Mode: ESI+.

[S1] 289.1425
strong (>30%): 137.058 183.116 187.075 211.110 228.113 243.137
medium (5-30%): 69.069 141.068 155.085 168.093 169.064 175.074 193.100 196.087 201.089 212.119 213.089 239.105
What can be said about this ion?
Neutral losses: CH2O2 to 243.137. By mass alone: 155.085 C12H11+, 69.069 C5H9+. No confident formula. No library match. RT 412 s.

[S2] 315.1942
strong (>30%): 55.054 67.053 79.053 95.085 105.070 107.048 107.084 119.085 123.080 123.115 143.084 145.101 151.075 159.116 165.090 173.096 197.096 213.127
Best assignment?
Composition C20H27O3+; not identified further. RT 412 s.

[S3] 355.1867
strong (>30%): 80.056 107.085 [C8H11+] 355.188 [C20H28NaO4+ (precursor)]
medium (5-30%): 121.099 169.101 [C13H13+ (C7H15NaO4 lost)] 281.768
weak (<5%): 80.108 107.119 107.147 267.780 281.786
What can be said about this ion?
Ion formula probably C20H28NaO4+. (p = 0.82). RT 412 s.
Possible structures for C20H28O4 [M+Na]+ (probability): Sonomolide B, C=CC1=CCC2C(CC3OC(=O)C4(C)C(O)CCC2(C)C34O)C1C (10%) | Premarrubiin, CC1CC2OC(=O)C3(C)CCCC(C)(C23)C12CCC1(C=COC1)O2 (6%) | none of these (84%)

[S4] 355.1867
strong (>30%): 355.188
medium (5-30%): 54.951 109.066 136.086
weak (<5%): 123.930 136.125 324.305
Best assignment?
Ion formula probably C20H28NaO4+. A better scan would help confirm this. (p = 0.81). RT 414 s.
Possible structures for C20H28O4 [M+Na]+ (probability): Sonomolide B, C=CC1=CCC2C(CC3OC(=O)C4(C)C(O)CCC2(C)C34O)C1C (7%) | Premarrubiin, CC1CC2OC(=O)C3(C)CCCC(C)(C23)C12CCC1(C=COC1)O2 (4%) | none of these (89%)

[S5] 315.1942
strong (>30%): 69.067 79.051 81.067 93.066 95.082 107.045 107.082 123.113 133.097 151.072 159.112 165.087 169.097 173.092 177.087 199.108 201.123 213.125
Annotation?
Composition C20H27O3+; not identified further. A better scan would help confirm this. Much of the strong signal is not assigned to this ion. RT 415 s.

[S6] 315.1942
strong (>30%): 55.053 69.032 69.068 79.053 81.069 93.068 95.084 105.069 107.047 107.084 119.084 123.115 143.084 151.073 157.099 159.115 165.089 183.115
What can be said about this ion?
Composition C20H27O3+; not identified further. A better scan would help confirm this. Much of the strong signal is not assigned to this ion. RT 416 s.

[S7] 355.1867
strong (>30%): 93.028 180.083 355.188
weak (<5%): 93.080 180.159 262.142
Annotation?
Ion formula probably C20H28NaO4+. A better scan would help confirm this. RT 416 s.

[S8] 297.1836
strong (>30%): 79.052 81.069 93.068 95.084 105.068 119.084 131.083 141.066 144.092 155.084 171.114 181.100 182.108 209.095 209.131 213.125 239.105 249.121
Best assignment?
Composition C20H25O2+; not identified further. A better scan would help confirm this. RT 417 s.

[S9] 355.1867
strong (>30%): 355.190 [C20H28NaO4+ (precursor)]
medium (5-30%): 69.071 [C5H9+] 145.101 [C11H13+] 185.933
weak (<5%): 95.044 157.923 229.052 273.251
Best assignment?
Ion formula probably C20H28NaO4+. (p = 0.55). RT 418 s.

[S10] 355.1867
strong (>30%): 355.190 [C20H28NaO4+ (precursor)]
medium (5-30%): 55.017 [C3H3O+] 102.136 121.099 161.947
weak (<5%): 218.978 239.799 327.356
Identity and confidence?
Ion formula probably C20H28NaO4+. (p = 0.85). RT 420 s.

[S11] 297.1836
strong (>30%): 55.054 [C4H7+] 67.054 [C5H7+] 69.070 [C5H9+] 91.054 [C7H7+] 93.070 [C7H9+] 95.085 [C7H11+] 105.070 [C8H9+ (C12H16O2 lost)] 107.086 [C8H11+ (C12H14O2 lost)] 119.085 [C9H11+ (C11H14O2 lost)] 128.062 [C10H8+•] 129.070 [C10H9+ (C10H16O2 lost)] 131.085 [C10H11+ (C10H14O2 lost)] 159.117 [C12H15+ (C8H10O2 lost)] 169.101 [C13H13+ (C7H12O2 lost)] 179.082 195.118 [C15H15+ (C5H10O2 lost)] 239.142 267.136
Annotation?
Ion formula probably C20H25O2+. (p = 0.83). RT 420 s.

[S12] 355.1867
strong (>30%): 119.086 [C9H11+] 355.189 [C20H28NaO4+ (precursor)]
medium (5-30%): 66.908 164.873 166.041 178.127
weak (<5%): 197.225
Identity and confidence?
Ion formula probably C20H28NaO4+. (p = 0.66). RT 421 s.

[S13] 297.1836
strong (>30%): 73.065 [C4H9O+] 77.039 [C6H5+] 91.054 [C7H7+] 93.069 [C7H9+] 105.070 [C8H9+ (C12H16O2 lost)] 119.086 [C9H11+ (C11H14O2 lost)] 123.078 123.117 [C9H15+ (C11H10O2 lost)] 157.101 [C12H13+ (C8H12O2 lost)] 177.092 [C11H13O2+ (C9H12 lost)] 181.103 194.106 210.105 [C15H14O+•] 211.112 [C15H15O+ (C5H10O lost)] 227.107 [C15H15O2+ (C5H10 lost)] 236.118 246.137 257.116
What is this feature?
Ion formula probably C20H25O2+. (p = 0.78). RT 421 s.

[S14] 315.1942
strong (>30%): 55.054 [C4H7+] 79.054 [C6H7+] 95.086 [C7H11+] 107.085 [C8H11+] 145.101 [C11H13+ (C9H14O3 lost)] 165.091 [C10H13O2+ (C10H14O lost)]
medium (5-30%): 81.071 [C6H9+] 107.049 [C7H7O+] 109.101 [C8H13+] 119.086 [C9H11+ (C11H16O3 lost)] 121.100 147.079 157.100 [C12H13+ (C8H14O3 lost)] 169.102 [C13H13+ (C7H14O3 lost)] 195.116 [C15H15+ (C5H12O3 lost)] 199.110 205.086 [C12H13O3+ (C8H14 lost)] 213.127 [C15H17O+ (C5H10O2 lost)]
Best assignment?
C20H27O3+; most likely C20H26O3 as [M+H]+. No structure assigned. (p = 0.84). RT 421 s.
Possible structures for C20H26O3 [M+H]+ (probability): 4-Oxoretinoic acid, CC(C=CC1=C(C)C(=O)CCC1(C)C)=CC=CC(C)=CC(=O)O (16%) | Taxodione, CC(C)C1=CC2=CC(=O)C3C(C)(C)CCCC3(C)C2=C(O)C1=O (4%) | none of these (80%)

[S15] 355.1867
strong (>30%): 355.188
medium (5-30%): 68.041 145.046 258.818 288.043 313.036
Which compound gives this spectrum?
Ion formula probably C20H28NaO4+. A better scan would help confirm this. RT 422 s.

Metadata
Source: Sandwithia guyanensis
Instrument: 6520 Quadrupole Time-of-Flight LC/MS
Preparation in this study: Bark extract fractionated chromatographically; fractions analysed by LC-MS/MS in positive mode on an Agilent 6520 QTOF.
Study design: Untargeted LC-MS/MS profiling of a Sandwithia guyanensis bark extract and its chromatographic fractions. The runs are fractions of one extract, so no group comparison is designed.
Material: bark
Fraction: F9
Title: Sandwithia guyanensis extract and fractions
Accession: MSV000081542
